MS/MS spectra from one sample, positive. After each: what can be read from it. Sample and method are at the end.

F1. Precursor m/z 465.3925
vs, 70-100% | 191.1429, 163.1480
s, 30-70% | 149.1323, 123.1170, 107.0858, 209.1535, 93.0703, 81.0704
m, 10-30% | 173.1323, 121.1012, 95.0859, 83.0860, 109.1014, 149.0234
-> Fragment formulas: 191.1429 C13H19O+, 163.1480 C12H19+, 149.1323 C11H17+. Best ion formula, uncertain: C29H53O4+. It comes off at 7.0 min.

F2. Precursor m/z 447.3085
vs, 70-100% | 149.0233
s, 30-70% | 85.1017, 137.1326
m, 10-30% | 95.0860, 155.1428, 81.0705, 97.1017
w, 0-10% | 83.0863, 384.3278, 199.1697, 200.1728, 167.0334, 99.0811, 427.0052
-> Best ion formula, uncertain: C27H43O5+. A better scan would help confirm this. It comes off at 7.7 min.

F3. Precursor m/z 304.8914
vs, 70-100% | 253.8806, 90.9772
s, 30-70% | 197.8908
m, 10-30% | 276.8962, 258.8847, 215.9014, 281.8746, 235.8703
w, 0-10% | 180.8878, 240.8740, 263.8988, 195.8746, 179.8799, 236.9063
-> Reads as inorganic or metal-containing ion. It comes off at 5.8 min.

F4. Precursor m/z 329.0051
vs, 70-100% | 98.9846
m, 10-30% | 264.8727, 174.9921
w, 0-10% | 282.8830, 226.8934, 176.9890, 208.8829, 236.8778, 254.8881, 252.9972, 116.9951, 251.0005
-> Reads as inorganic or metal-containing ion. It comes off at 5.6 min.

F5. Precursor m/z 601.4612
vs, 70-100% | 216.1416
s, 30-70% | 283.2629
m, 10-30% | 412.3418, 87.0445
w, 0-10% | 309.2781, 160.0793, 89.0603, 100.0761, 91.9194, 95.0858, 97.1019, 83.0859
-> Small ions: 87.0445 C4H7O2+. Formula candidates: C33H65N2O5S+ (score 0.10, explains 97%). It comes off at 7.2 min.

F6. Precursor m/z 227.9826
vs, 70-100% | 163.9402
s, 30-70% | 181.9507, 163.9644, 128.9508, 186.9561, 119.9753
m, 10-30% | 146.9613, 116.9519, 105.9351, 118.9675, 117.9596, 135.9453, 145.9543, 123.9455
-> Reads as inorganic or metal-containing ion. It comes off at 6.0 min.

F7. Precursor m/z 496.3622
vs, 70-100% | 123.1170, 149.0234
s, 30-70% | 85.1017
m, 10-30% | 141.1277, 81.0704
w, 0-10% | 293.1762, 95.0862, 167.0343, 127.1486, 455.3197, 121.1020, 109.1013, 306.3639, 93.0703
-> Best ion formula, uncertain: C28H50NO6+. A better scan would help confirm this. It comes off at 6.9 min.

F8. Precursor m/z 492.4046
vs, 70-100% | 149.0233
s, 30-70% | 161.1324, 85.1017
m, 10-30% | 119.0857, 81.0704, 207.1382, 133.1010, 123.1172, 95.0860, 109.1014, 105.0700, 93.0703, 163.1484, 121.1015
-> Best ion formula, uncertain: C30H54NO4+. A better scan would help confirm this. It comes off at 7.3 min.
Candidates for C30H50O4 [M+NH4]+, with the chance of each: Diundecyl phthalate, CCCCCCCCCCCOC(=O)c1ccccc1C(=O)OCCCCCCCCCCC, p=0.14; bis(9-methyldecyl) benzene-1,2-dicarboxylate, CC(C)CCCCCCCCOC(=O)c1ccccc1C(=O)OCCCCCCCCC(C)C, p=0.04; not listed, p=0.82

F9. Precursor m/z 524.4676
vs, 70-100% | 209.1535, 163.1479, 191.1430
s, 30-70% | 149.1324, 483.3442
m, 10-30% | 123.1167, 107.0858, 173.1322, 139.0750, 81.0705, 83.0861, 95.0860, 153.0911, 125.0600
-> Formula candidates: C32H62NO4+ (score 0.78, explains 94%). Assuming C32H62NO4+: assigned ions: 209.1535 C13H21O2+, 163.1479 C12H19+. It comes off at 7.7 min.

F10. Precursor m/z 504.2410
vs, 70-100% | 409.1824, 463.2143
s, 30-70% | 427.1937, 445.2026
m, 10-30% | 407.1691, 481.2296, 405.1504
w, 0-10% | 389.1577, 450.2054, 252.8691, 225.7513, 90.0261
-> Formula candidates: C27H38NO6S+ (score 0.14, explains 81%); C21H39NNaO11+ (score 0.09, explains 81%). It comes off at 6.0 min.

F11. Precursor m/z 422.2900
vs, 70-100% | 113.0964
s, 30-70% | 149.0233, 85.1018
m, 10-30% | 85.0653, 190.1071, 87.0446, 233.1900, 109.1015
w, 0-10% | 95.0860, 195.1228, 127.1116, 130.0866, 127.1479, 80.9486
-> Best ion formula, uncertain: C24H40NO5+. A better scan would help confirm this. It comes off at 7.1 min.

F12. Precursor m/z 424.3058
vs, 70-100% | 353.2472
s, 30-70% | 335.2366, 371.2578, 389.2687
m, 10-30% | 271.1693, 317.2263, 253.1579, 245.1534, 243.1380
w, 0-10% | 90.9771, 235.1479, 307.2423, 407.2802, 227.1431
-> Neutral losses: H2O + NH3 to 389.2687. Fragment formulas: 353.2472 C24H33O2+, 335.2366 C24H31O+. [M+NH4]+ of C24H38O5; best candidate, uncertain: 7-Ketodeoxycholic acid, CC(CCC(=O)O)C1CCC2C3C(=O)CC4CC(O)CCC4(C)C3CC(O)C12C. It comes off at 5.7 min.
Candidates for C24H38O5 [M+NH4]+, with the chance of each: 7-Ketodeoxycholic acid, CC(CCC(=O)O)C1CCC2C3C(=O)CC4CC(O)CCC4(C)C3CC(O)C12C, p=0.65; not listed, p=0.35

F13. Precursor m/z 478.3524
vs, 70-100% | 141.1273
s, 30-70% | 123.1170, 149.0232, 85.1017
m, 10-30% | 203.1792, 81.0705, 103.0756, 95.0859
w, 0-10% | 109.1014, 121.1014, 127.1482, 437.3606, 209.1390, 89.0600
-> Assigned ions: 149.0232 C8H5O3+, 141.1273 C9H17O+, 123.1170 C9H15+. Best ion formula, uncertain: C28H48NO5+. It comes off at 7.3 min.

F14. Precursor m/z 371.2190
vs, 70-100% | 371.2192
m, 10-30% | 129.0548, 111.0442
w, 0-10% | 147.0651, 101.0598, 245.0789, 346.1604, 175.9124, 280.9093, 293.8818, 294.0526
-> Formula candidates: C16H36O7P+ (score 0.26, explains 70%); C18H31N2O6+ (score 0.20, explains 70%). It comes off at 7.4 min.

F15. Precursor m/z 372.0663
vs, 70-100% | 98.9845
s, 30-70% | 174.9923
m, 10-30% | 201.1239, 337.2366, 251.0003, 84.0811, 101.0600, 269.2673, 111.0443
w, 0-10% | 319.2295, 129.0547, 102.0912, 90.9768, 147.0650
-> Small ions: 84.0811 C5H10N+. It comes off at 6.2 min.

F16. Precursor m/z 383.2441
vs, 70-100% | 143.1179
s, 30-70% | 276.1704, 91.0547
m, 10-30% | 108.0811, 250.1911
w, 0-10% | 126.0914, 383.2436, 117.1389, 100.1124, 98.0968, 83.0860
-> Fragments: 276.1704 C15H22N3O2+, 143.1179 C7H15N2O+. [M+H]+ of C22H30N4O2, probably 1-benzyl-3-[6-(benzylcarbamoylamino)hexyl]urea, O=C(NCCCCCCNC(=O)NCc1ccccc1)NCc1ccccc1. It comes off at 5.8 min.
Candidates for C22H30N4O2 [M+H]+, with the chance of each: 1-benzyl-3-[6-(benzylcarbamoylamino)hexyl]urea, O=C(NCCCCCCNC(=O)NCc1ccccc1)NCc1ccccc1, p=0.74; not listed, p=0.26

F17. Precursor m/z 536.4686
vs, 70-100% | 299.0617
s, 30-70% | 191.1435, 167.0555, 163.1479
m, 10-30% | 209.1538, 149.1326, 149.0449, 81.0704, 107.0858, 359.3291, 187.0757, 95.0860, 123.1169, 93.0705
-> Small ions: 149.1326 C11H17+, 123.1169 C9H15+, 107.0858 C8H11+, 95.0860 C7H11+, 93.0705 C7H9+, 81.0704 C6H9+. It comes off at 7.3 min.

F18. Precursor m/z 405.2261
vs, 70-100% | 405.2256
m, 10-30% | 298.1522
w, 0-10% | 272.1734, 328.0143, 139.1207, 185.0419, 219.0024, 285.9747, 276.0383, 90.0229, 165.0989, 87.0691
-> Assigned ions: 298.1522 C15H21N3NaO2+, 272.1734 C14H23N3NaO+. Ion C22H30N4NaO2+, likely [M+Na]+ of C22H30N4O2; structure open. It comes off at 5.7 min.
Candidates for C22H30N4O2 [M+Na]+, with the chance of each: 1-benzyl-3-[6-(benzylcarbamoylamino)hexyl]urea, O=C(NCCCCCCNC(=O)NCc1ccccc1)NCc1ccccc1, p=0.13; Cc1ccc(NC(=O)NCCCCCCNC(=O)Nc2ccc(C)cc2)cc1, p=0.11; not listed, p=0.76

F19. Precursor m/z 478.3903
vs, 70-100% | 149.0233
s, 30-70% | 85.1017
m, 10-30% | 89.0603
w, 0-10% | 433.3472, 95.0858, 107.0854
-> Ion formula C29H52NO4+; adduct and structure open. A better scan would help confirm this. It comes off at 6.7 min.

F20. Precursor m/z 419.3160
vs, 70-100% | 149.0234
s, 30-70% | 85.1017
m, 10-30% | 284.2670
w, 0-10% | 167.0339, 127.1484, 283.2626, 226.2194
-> Peaks explained: 167.0339 C8H7O4+, 149.0234 C8H5O3+, 85.1017 C6H13+. Ion C26H43O4+, likely [M+H]+ of C26H42O4; structure open. It comes off at 6.4 min.
Candidates for C26H42O4 [M+H]+, with the chance of each: Diisononyl phthalate, CC(C)CCCCCCOC(=O)c1ccccc1C(=O)OCCCCCCC(C)C, p=0.30; Bis(3,5,5-trimethylhexyl) phthalate, CC(CCOC(=O)c1ccccc1C(=O)OCCC(C)CC(C)(C)C)CC(C)(C)C, p=0.06; Dinonyl phthalate, CCCCCCCCCOC(=O)c1ccccc1C(=O)OCCCCCCCCC, p=0.05; not listed, p=0.59

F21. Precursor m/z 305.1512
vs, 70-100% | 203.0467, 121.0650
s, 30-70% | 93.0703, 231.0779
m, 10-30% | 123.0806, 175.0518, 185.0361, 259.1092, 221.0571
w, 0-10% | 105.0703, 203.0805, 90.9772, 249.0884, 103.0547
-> Neutral losses: C2H6O to 259.1092. Small ions: 105.0703 C8H9+, 103.0547 C8H7+, 93.0703 C7H9+. Formula candidates: C16H21N2O4+ (score 0.18, explains 89%). It comes off at 6.3 min.

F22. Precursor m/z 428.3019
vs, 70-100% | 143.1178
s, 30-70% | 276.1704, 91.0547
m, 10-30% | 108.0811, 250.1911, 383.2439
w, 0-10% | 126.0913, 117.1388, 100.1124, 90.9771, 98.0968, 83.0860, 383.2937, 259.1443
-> Neutral losses: C2H7N to 383.2439. Small ions: 108.0811 C7H10N+, 91.0547 C7H7+. It comes off at 5.7 min.

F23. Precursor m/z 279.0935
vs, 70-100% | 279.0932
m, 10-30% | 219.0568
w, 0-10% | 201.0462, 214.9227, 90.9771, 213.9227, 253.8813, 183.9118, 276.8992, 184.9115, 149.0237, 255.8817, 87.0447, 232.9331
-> Neutral losses: C6H6 to 201.0462. Ion formula C18H16OP+; adduct and structure open. It comes off at 5.9 min.

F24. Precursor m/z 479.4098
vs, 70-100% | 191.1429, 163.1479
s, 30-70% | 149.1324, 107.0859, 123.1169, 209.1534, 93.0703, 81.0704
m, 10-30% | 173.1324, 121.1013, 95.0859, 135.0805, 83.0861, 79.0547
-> Best ion formula, uncertain: C30H55O4+. Another ion of the same compound would help confirm this. It comes off at 7.6 min.

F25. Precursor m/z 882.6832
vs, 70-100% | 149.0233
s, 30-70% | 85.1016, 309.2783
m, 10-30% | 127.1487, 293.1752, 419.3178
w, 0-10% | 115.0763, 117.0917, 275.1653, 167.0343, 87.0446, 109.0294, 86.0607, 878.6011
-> Small ions: 127.1487 C9H19+, 115.0763 C6H11O2+, 85.1016 C6H13+. It comes off at 6.8 min.

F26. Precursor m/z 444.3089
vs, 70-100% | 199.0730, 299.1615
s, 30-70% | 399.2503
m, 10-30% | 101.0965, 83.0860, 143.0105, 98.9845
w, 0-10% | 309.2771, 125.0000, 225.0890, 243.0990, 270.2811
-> Neutral losses: C2H7N to 399.2503. Fragments: 399.2503 C18H40O7P+, 299.1615 C12H28O6P+, 199.0730 C6H16O5P+. Ion C20H47NO7P+, likely [M+NH4]+ of C20H43O7P; structure open. It comes off at 6.7 min.
Candidates for C20H43O7P [M+NH4]+, with the chance of each: CCCCCCOCCOP(=O)(OCCOCCCC)OCCOCCCC (in silico), p=0.10; not listed, p=0.90

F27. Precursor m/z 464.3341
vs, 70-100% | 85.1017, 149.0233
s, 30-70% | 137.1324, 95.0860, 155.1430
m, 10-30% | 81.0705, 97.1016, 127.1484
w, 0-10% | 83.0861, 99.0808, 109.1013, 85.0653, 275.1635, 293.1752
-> Best ion formula, uncertain: C27H46NO5+. Another ion of the same compound would help confirm this. It comes off at 7.7 min.

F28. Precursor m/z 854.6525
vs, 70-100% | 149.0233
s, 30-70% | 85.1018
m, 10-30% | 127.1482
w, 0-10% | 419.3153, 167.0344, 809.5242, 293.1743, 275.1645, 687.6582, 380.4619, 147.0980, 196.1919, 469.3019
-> Ion C52H88NO8+, likely [2M+NH4]+ of C26H42O4; structure open. Another ion of the same compound would help confirm this. It comes off at 6.5 min.

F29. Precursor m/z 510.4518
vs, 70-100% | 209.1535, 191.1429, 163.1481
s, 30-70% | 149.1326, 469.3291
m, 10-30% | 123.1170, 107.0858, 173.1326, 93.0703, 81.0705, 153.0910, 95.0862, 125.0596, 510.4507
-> Fragments: 209.1535 C13H21O2+, 191.1429 C13H19O+, 163.1481 C12H19+, 149.1326 C11H17+, 123.1170 C9H15+, 107.0858 C8H11+. Ion C31H60NO4+, likely [M+NH4]+ of C31H56O4; structure open. It comes off at 7.0 min.

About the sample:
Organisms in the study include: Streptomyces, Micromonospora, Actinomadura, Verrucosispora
MS platform: Q Exactive
Study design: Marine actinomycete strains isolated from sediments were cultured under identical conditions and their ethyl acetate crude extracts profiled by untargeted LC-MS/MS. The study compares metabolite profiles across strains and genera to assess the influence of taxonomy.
Sample metadata: method: Q Exactive, C18, positive mode; medium: medium A1; time: 7 days; strain: PTE-007; extract: ethyl acetate; material: bacterial culture crude extract
Project: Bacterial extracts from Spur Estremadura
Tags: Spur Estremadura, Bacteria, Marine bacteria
